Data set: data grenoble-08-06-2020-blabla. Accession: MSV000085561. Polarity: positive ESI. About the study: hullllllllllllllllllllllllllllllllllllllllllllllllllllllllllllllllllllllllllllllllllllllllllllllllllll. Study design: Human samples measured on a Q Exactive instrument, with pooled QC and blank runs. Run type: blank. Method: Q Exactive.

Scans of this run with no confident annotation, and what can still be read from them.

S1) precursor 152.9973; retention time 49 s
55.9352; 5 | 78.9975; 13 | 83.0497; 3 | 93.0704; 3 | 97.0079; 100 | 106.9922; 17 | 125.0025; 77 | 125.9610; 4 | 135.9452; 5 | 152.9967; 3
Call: Likely metal adduct ion.

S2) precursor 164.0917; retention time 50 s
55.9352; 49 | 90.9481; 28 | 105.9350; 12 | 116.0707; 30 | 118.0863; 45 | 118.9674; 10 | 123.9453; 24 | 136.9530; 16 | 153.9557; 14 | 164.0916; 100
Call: Ion formula probably C6H14NO4+. The call may need more than this one scan.

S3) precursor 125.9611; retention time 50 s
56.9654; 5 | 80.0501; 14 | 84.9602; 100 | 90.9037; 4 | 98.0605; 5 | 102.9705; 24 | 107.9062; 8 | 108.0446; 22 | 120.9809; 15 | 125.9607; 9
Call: Likely inorganic or metal-containing ion. This scan alone may not settle the call.

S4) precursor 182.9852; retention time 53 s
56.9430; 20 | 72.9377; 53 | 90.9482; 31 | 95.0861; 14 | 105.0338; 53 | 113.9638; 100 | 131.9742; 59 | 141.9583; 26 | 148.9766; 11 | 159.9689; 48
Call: Likely inorganic or metal-containing ion.

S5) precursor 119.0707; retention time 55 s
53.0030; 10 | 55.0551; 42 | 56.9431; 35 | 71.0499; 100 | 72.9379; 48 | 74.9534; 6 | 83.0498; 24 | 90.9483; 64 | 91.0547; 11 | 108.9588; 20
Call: Ion formula C5H11O3+; adduct and structure open. May be an in-source fragment.

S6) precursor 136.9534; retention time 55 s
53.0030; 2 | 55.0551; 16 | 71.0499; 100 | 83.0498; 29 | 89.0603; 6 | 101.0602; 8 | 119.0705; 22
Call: Unknown.

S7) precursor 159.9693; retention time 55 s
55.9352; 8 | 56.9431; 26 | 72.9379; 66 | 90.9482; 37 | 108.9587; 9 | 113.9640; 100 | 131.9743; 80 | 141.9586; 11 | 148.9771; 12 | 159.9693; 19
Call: Likely inorganic or metal-containing ion.

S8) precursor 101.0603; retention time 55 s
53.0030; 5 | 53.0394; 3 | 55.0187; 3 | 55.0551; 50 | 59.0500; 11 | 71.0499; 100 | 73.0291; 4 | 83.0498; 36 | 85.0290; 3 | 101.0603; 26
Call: Neutral losses: H2O to 83.0498, CH2O to 71.0499, C2H2O to 59.0500, CH2O2 to 55.0551.

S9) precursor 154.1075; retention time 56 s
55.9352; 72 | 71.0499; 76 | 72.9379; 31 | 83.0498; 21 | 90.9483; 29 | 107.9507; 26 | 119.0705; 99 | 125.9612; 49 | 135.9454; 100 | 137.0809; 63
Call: Ion C5H16NO4+, likely [M+NH4]+ of C5H12O4; structure open.

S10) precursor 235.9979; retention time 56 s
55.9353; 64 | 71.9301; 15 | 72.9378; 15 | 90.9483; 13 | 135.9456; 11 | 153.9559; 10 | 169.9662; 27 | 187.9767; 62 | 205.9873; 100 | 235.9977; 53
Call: Likely inorganic or metal-containing ion.

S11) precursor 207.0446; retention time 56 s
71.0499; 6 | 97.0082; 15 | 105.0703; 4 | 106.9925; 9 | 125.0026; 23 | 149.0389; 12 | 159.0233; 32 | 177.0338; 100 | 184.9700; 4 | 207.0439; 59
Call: Neutral losses: CH2O to 177.0338.

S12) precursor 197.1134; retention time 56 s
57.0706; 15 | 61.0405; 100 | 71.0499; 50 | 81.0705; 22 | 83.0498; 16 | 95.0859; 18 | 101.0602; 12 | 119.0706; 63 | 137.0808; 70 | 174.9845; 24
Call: Ion formula probably C6H17N2O5+.
Assigned peaks: 57.0706: C4H9+; 71.0499: C4H7O+; 83.0498: C5H7O+; 101.0602: C5H9O2+ loss of CH8N2O3; 119.0706: C5H11O3+ loss of CH6N2O2; 137.0808: C5H13O4+ loss of CH4N2O

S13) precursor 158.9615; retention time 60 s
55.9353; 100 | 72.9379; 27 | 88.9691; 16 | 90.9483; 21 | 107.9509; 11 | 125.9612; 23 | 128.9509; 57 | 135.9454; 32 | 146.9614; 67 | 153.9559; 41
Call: Likely inorganic or metal-containing ion.

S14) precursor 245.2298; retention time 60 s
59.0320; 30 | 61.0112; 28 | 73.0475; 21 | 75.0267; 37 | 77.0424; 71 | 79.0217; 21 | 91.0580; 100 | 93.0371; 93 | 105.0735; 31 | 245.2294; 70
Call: No annotation.

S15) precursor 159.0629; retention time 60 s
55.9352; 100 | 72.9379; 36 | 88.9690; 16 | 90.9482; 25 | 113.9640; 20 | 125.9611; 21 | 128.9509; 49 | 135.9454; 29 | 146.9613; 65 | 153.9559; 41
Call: Ion formula probably C5H12NaO4+. Another ion of the same compound would help confirm this. Some main peaks are unassigned, so the spectrum may be mixed.

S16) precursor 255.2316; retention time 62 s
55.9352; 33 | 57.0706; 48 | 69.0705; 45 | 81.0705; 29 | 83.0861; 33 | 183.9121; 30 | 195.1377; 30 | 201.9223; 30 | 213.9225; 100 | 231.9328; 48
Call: Ion formula C16H31O2+; adduct and structure open.
Assigned peaks: 57.0706: C4H9+; 69.0705: C5H9+; 81.0705: C6H9+; 83.0861: C6H11+

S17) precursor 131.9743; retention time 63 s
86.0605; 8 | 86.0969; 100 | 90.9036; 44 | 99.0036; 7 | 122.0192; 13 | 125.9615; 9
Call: Not annotated.

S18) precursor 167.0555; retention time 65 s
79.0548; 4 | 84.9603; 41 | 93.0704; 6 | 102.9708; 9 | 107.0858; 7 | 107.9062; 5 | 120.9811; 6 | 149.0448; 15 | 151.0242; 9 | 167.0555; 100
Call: Ion formula probably C6H7N4O2+. The call may need more than this one scan.

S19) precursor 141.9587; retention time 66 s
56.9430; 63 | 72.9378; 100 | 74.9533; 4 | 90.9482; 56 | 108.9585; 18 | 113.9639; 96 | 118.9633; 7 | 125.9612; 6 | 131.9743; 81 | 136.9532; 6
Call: Likely inorganic or metal-containing ion.

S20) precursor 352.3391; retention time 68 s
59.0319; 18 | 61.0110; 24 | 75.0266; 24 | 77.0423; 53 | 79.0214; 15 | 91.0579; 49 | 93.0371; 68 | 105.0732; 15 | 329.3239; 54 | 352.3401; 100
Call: Unassigned.

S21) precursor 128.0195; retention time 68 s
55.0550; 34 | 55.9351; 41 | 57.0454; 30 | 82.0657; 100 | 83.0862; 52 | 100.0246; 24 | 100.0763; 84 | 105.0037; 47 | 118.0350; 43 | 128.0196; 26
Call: Neutral losses: CO to 100.0246.

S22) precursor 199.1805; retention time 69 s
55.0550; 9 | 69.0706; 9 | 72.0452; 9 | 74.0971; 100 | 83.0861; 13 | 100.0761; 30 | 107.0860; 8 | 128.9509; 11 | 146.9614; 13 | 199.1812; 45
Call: Ion formula probably C11H23N2O+.
Assigned peaks: 55.0550: C4H7+; 69.0706: C5H9+; 72.0452: C3H6NO+; 74.0971: C4H12N+; 83.0861: C6H11+; 100.0761: C5H10NO+ loss of C6H13N; 107.0860: C8H11+ loss of C3H12N2O; 199.1812: C11H23N2O+ (precursor)
Chance of each structure for C11H22N2O [M+H]+: 3-cyclohexyl-1,1-diethylurea, CCN(CC)C(=O)NC1CCCCC1: 0.20; 1-butyl-3-cyclohexylurea, CCCCNC(=O)NC1CCCCC1: 0.06; something else: 0.74

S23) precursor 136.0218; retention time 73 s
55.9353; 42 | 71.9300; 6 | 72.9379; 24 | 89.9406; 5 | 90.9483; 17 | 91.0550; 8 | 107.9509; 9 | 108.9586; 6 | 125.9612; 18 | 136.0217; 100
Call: Likely inorganic or metal-containing ion.

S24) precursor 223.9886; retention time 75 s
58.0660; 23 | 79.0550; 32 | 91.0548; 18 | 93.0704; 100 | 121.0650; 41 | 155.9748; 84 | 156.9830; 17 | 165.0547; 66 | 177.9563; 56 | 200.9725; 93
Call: Likely inorganic or metal-containing ion. This scan alone may not settle the call.

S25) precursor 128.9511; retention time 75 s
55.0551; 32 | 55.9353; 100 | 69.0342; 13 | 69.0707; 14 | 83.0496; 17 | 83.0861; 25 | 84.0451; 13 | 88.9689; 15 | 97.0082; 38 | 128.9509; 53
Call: Unknown.

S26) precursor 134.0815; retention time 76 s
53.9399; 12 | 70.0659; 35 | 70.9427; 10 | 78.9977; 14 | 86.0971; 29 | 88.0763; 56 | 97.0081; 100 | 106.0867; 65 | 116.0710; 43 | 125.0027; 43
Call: Ion formula C5H12NO3+; adduct and structure open.

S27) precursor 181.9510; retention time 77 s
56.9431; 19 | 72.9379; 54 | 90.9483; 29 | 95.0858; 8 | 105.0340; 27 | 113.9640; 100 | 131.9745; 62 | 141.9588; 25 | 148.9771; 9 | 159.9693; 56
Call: Likely inorganic or metal-containing ion.

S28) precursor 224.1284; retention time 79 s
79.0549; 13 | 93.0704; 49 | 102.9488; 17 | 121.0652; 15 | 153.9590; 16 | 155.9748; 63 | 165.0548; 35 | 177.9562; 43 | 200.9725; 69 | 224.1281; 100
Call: Ion formula probably C12H18NO3+. This scan alone may not settle the call.

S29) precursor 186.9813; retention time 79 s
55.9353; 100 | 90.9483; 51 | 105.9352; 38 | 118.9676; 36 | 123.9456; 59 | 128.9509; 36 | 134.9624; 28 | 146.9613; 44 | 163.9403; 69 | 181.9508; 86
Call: Likely inorganic or metal-containing ion.

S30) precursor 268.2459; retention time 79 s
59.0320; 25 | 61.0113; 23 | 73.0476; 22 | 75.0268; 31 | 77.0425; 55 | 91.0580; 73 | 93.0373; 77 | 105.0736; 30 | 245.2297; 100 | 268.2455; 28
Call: Unassigned.
